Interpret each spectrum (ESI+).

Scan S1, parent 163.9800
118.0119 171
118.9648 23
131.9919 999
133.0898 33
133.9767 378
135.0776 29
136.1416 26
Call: Reads as chromium adduct ion (CrC5H6NO2+). A better scan would help confirm this. Estimated probability 0.69. It comes off at 15.0 min.

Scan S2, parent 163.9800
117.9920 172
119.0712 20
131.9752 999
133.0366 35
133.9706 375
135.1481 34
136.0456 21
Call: Likely inorganic or metal-containing ion. A better scan would help confirm this. Estimated probability 0.78. It comes off at 15.2 min.

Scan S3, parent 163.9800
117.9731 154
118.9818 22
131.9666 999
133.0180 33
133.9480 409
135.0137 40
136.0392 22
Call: Likely inorganic or metal-containing ion. A better scan would help confirm this. Estimated probability 0.78. It comes off at 15.2 min.

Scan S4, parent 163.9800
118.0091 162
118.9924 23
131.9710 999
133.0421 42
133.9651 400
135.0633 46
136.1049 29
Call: Likely inorganic or metal-containing ion. A better scan would help confirm this. Estimated probability 0.78. It comes off at 15.1 min.

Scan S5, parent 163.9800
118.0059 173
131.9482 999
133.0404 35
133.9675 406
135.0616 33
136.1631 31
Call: Reads as iron adduct ion (FeC6H6NO+). A better scan would help confirm this. Estimated probability 0.89. It comes off at 15.2 min.

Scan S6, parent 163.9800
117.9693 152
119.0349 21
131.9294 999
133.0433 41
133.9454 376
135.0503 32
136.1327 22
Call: Likely inorganic or metal-containing ion. Estimated probability 0.80. It comes off at 15.1 min.

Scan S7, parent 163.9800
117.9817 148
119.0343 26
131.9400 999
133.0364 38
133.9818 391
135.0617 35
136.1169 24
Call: Likely inorganic or metal-containing ion. A better scan would help confirm this. Estimated probability 0.78. It comes off at 15.1 min.

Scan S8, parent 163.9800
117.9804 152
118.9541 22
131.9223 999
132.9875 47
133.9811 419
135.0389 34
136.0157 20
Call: Likely inorganic or metal-containing ion. Estimated probability 0.80. It comes off at 15.2 min.

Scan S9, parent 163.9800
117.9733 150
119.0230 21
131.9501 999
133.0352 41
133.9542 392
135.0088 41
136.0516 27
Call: Likely inorganic or metal-containing ion. A better scan would help confirm this. Estimated probability 0.78. It comes off at 15.0 min.

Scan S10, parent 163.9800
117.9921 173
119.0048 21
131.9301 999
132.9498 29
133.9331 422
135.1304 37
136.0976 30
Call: Likely inorganic or metal-containing ion. A better scan would help confirm this. Estimated probability 0.78. It comes off at 15.3 min.

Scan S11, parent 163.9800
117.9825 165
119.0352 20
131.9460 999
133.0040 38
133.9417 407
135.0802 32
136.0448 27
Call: Likely inorganic or metal-containing ion. A better scan would help confirm this. Estimated probability 0.78. It comes off at 15.1 min.

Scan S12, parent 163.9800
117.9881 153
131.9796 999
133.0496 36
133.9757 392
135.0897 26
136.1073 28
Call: Likely inorganic or metal-containing ion. A better scan would help confirm this. Estimated probability 0.78. It comes off at 15.2 min.

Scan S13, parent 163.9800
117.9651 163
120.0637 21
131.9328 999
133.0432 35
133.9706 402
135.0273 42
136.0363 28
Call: Likely inorganic or metal-containing ion. Estimated probability 0.80. It comes off at 15.1 min.

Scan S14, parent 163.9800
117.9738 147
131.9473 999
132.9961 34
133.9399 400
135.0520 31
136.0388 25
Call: Likely inorganic or metal-containing ion. A better scan would help confirm this. Estimated probability 0.78. It comes off at 15.0 min.

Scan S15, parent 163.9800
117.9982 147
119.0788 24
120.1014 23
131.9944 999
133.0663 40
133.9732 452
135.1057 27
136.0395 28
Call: Reads as chromium adduct ion (CrC5H6NO2+). A better scan would help confirm this. Estimated probability 0.69. It comes off at 15.2 min.

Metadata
Organism: Homo sapiens
Mass spectrometer: LTQ Orbitrap Velos (Thermo Scientific)
Material: maternal plasma
Title: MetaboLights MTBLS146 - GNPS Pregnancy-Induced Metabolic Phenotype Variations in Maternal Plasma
